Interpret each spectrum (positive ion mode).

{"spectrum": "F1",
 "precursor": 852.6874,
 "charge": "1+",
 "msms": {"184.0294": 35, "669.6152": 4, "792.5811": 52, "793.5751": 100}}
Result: Best ion formula, uncertain: C50H95NO7P+. A better scan would help confirm this. Some main peaks are unassigned, so the spectrum may be mixed. Elutes at 1410 s.

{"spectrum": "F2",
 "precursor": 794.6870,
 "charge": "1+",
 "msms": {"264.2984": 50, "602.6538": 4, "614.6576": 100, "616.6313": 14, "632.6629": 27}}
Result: Best ion formula, uncertain: C48H92NO7+. Elutes at 1469 s.

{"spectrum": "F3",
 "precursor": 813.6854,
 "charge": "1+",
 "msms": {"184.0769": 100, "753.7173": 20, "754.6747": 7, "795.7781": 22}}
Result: Probably SM 42:2;O2, C47H93N2O6P, as [M+H]+. Confidence 0.82. Elutes at 1418 s.

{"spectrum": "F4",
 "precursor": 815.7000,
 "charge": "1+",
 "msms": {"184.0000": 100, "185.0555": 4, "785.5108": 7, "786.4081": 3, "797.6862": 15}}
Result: Tentatively the lipid SM 42:1;O2 (C47H95N2O6P, [M+H]+). A better scan would help confirm this. Confidence 0.58. Elutes at 1425 s.
Peaks: 184.0000: C3H7NO6P+

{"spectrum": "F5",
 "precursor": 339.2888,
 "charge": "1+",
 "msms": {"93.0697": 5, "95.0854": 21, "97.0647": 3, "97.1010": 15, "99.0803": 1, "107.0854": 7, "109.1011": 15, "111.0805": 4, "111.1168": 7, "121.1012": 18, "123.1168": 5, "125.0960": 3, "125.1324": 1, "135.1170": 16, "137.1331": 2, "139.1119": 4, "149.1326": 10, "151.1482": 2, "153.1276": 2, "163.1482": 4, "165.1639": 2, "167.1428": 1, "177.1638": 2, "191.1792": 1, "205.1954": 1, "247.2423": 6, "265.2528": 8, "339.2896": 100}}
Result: Likely formula C21H40O4 ([M+H-H2O]+, ion C21H39O3+). Confidence 0.84. Elutes at 1410 s.
Peaks: 93.0697: C7H9+; 95.0854: C7H11+; 97.0647: C6H9O+; 97.1010: C7H13+; 99.0803: C6H11O+; 107.0854: C8H11+; 109.1011: C8H13+; 111.0805: C7H11O+; 111.1168: C8H15+; 121.1012: C9H13+; 123.1168: C9H15+; 125.0960: C8H13O+; 125.1324: C9H17+; 135.1170: C10H15+; 137.1331: C10H17+; 139.1119: C9H15O+; 149.1326: C11H17+; 151.1482: C11H19+; 153.1276: C10H17O+; 163.1482: C12H19+; 165.1639: C12H21+; 167.1428: C11H19O+; 177.1638: C13H21+; 191.1792: C14H23+; 205.1954: C15H25+; 247.2423: C18H31+; 265.2528: C18H33O+; 339.2896: C21H39O3+ precursor

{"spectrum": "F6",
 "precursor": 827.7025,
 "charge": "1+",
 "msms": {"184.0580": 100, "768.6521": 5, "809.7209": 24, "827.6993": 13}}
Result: Best ion formula, uncertain: C48H96N2O6P+. A better scan would help confirm this. Some main peaks are unassigned, so the spectrum may be mixed. Elutes at 1442 s.

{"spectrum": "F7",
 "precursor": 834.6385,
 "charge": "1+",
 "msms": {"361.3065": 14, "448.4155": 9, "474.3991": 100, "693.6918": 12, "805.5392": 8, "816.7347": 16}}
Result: Ion formula C49H89NO7P+; adduct and structure open. A better scan would help confirm this. Confidence 0.91. Elutes at 1446 s.
Peaks: 448.4155: C29H54NO2+

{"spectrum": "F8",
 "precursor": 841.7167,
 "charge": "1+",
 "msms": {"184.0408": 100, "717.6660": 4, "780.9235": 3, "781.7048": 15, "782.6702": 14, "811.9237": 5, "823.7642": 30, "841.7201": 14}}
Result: Best ion formula, uncertain: C49H98N2O6P+. A better scan would help confirm this. Elutes at 1453 s.

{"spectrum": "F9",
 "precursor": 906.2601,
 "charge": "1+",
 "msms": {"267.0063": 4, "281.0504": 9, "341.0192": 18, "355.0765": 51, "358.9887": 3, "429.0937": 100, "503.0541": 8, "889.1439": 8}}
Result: Reads as siloxane background ion. A better scan would help confirm this. Confidence 0.93. Elutes at 1450 s.

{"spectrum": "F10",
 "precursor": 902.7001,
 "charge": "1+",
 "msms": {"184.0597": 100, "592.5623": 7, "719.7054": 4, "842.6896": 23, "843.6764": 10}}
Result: Tentatively the lipid PC O-46:7 (C54H96NO7P, [M+H]+). A better scan would help confirm this. Confidence 0.68. Elutes at 1421 s.
Peaks: 184.0597: C8H10NO4+

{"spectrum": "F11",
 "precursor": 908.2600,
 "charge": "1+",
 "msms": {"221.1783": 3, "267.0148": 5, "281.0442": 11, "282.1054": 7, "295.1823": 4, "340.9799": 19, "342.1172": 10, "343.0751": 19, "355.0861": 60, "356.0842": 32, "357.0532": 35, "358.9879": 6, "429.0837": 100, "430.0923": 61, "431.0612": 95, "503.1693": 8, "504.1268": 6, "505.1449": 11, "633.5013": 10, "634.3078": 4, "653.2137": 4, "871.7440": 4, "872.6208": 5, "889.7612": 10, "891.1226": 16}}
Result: Reads as siloxane background ion. A better scan would help confirm this. Confidence 0.93. Elutes at 1459 s.

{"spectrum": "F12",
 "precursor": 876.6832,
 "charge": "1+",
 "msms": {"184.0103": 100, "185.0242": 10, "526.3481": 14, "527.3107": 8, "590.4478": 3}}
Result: Best ion formula, uncertain: C52H95NO7P+. A better scan would help confirm this. Some main peaks are unassigned, so the spectrum may be mixed. Elutes at 1429 s.

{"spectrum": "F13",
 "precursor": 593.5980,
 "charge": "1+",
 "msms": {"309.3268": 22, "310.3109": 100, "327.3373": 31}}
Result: [M+H]+ of C38H76N2O2; probably CCCCCCCCCCCCCCCCCC(=O)NCCNC(=O)CCCCCCCCCCCCCCCCC or a near isomer. Confidence 0.75. Elutes at 1442 s.
Peaks: 309.3268: C20H41N2+; 310.3109: C20H40NO+; 327.3373: C20H43N2O+
Possible structures for C38H76N2O2 [M+H]+ (probability): CCCCCCCCCCCCCCCCCC(=O)NCCNC(=O)CCCCCCCCCCCCCCCCC: 0.75; other: 0.25

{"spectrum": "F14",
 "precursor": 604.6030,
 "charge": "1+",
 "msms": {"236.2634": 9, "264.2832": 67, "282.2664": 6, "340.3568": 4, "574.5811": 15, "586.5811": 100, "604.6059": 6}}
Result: Ion formula C40H78NO2+; adduct and structure open. A better scan would help confirm this. Some main peaks are unassigned, so the spectrum may be mixed. Elutes at 1473 s.

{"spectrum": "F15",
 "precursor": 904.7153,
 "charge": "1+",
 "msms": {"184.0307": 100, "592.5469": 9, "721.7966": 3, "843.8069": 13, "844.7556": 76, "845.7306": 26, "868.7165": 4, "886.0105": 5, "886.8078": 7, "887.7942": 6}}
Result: Best ion formula, uncertain: C54H99NO7P+. A better scan would help confirm this. Elutes at 1439 s.

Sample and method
Organism: Homo sapiens
Mass spectrometer: LTQ Velos ETD
Study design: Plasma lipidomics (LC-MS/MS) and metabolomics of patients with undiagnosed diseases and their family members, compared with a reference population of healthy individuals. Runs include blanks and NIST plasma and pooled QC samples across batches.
Method: LC-MS/MS lipidomics, positive mode
Material: blood plasma
Clinical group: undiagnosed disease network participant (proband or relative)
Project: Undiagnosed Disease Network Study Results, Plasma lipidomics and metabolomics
